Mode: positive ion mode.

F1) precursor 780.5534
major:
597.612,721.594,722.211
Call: Ion formula probably C42H80NNaO8P+. This scan alone may not settle the call. Much of the strong signal is not assigned to this ion. It comes off at 19.2 min.

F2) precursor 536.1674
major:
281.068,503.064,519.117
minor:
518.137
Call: Likely siloxane background ion. This scan alone may not settle the call. It comes off at 18.9 min.

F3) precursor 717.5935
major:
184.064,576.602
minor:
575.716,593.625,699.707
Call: Ion formula probably C40H82N2O6P+. This scan alone may not settle the call. It comes off at 19.5 min.

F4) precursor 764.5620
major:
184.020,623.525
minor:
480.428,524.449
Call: Ion formula probably C44H79NO7P+. This scan alone may not settle the call. Much of the strong signal is not assigned to this ion. It comes off at 18.6 min.

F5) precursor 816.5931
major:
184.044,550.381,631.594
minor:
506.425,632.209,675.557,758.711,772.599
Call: Ion formula probably C48H83NO7P+. This scan alone may not settle the call. It comes off at 19.4 min.
Peak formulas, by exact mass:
550.381 C32H55O5P+•
631.594 C41H77NO3+•

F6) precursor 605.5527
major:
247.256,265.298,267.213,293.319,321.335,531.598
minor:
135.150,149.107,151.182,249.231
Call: Ion formula probably C39H73O4+. This scan alone may not settle the call. Much of the strong signal is not assigned to this ion. It comes off at 18.7 min.

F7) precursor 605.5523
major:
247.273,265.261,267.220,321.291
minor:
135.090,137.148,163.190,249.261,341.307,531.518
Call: Ion formula probably C39H73O4+. Much of the strong signal is not assigned to this ion. It comes off at 19.2 min.

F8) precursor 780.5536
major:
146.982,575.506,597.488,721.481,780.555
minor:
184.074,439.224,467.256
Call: Ion C42H80NNaO8P+, likely [M+Na]+ of C42H80NO8P; structure open. Likely class: Glycerophospholipids. It comes off at 18.8 min.
Peak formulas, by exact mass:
146.982 C2H5NaO4P+
575.506 C37H67O4+
721.481 C39H71NaO8P+ loss of C3H9N
780.555 C42H80NNaO8P+ (precursor)

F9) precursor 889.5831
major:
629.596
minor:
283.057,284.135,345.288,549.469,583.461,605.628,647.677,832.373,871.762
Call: Ion formula probably C47H86O13P+. This scan alone may not settle the call. It comes off at 18.6 min.

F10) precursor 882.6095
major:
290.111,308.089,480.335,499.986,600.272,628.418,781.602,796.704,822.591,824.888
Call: Ion formula probably C45H89NO13P+. Another ion of the same compound would help confirm this. It comes off at 18.8 min.

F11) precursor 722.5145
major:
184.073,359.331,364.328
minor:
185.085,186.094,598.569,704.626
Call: Ion formula probably C41H73NO7P+. This scan alone may not settle the call. It comes off at 19.0 min.

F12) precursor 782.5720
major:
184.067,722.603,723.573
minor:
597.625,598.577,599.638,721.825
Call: Ion formula probably C44H81NO8P+. Much of the strong signal is not assigned to this ion. It comes off at 18.8 min.

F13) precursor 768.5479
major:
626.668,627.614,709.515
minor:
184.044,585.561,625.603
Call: Ion formula probably C43H77NO8P+. What was isolated is the M+2 isotope of that ion. It comes off at 19.5 min.

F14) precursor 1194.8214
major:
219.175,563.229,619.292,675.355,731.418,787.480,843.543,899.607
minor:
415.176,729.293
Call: Ion formula probably C73H112NO12+. It comes off at 19.1 min.
Peak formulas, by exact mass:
219.175 C15H23O+
415.176 C23H27O7+
675.355 C40H51O9+
729.293 C41H45O12+
731.418 C44H59O9+
787.480 C48H67O9+
843.543 C52H75O9+
899.607 C56H83O9+

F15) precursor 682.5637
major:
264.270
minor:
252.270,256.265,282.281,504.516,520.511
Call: Likely the lipid HexCer 34:1;O2 (C40H77NO8, [M+H-H2O]+). It comes off at 19.2 min.
Peak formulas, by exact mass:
252.270 C17H34N+
264.270 C18H34N+
282.281 C18H36NO+

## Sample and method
Organism or sample type: Homo sapiens
MS platform: LTQ Orbitrap Velos
This injection: treatment: viral protein orf6 plasmid; time: 48 h; strain: HEK293T; material: cells
Title: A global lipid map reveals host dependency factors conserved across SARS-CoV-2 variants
